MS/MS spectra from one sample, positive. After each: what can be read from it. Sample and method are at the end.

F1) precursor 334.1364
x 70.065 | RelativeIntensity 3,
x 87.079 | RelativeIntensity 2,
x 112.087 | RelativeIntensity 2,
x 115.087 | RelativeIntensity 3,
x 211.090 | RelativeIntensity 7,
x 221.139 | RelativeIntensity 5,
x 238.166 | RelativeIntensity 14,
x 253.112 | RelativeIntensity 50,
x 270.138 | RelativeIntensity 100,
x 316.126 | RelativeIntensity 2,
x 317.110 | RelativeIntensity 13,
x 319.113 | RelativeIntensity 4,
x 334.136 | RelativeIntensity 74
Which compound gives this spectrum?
Mass differences fit NH3 to 317.110. No formula scored well. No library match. Elutes at 193 s.

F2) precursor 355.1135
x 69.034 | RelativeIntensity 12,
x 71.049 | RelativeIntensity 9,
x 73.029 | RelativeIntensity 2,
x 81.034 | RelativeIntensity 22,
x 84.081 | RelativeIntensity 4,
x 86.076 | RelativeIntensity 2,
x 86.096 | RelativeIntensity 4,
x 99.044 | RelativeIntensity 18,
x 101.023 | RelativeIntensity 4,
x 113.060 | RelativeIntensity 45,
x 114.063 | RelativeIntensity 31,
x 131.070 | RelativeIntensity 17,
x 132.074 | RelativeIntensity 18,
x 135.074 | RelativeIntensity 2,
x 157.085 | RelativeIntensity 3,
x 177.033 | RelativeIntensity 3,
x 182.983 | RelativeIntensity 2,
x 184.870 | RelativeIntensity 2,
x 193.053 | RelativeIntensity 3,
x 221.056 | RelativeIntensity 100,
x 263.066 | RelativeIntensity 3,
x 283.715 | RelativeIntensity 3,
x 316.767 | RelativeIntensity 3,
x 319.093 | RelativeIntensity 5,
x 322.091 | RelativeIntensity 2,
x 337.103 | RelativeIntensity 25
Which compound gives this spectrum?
Likely formula C15H18N2O8 ([M+H]+, ion C15H19N2O8+). Likely class: Diazanaphthalenes. Elutes at 192 s.
Fragment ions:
  m/z 69.034 C4H5O+
  m/z 71.049 C4H7O+
  m/z 81.034 C5H5O+
  m/z 99.044 C5H7O2+
  m/z 113.060 C6H9O2+
  m/z 131.070 C6H11O3+
  m/z 221.056 C10H9N2O4+
  m/z 319.093 C15H15N2O6+
  m/z 337.103 C15H17N2O7+

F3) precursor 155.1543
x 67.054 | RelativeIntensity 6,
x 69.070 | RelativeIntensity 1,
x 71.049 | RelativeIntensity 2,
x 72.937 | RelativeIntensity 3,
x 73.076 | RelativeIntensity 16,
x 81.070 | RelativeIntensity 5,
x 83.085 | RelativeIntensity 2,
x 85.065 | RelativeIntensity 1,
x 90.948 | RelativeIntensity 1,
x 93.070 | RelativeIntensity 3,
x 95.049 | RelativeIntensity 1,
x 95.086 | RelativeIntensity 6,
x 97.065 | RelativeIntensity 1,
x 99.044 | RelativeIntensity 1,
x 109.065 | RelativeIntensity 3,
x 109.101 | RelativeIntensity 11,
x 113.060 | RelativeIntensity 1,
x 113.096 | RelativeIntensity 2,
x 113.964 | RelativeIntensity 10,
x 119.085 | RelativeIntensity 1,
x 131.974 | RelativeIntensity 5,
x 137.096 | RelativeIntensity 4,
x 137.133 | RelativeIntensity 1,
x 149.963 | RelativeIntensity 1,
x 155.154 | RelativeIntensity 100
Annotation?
Likely formula C9H18N2 ([M+H]+, ion C9H19N2+). Elutes at 201 s.
Structure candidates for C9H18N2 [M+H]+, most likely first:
  37% N'-cyclohexyl-N,N-dimethylmethanimidamide, CN(C)C=NC1CCCCC1
  63% something else
Fragment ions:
  m/z 67.054 C5H7+
  m/z 69.070 C5H9+
  m/z 73.076 C3H9N2+
  m/z 81.070 C6H9+
  m/z 83.085 C6H11+
  m/z 95.086 C7H11+
  m/z 109.101 C8H13+
  m/z 155.154 precursor

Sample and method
Species: Arabidopsis thaliana
Mass spectrometer: Q Exactive
Genotype: tt4-2 mutant
Project: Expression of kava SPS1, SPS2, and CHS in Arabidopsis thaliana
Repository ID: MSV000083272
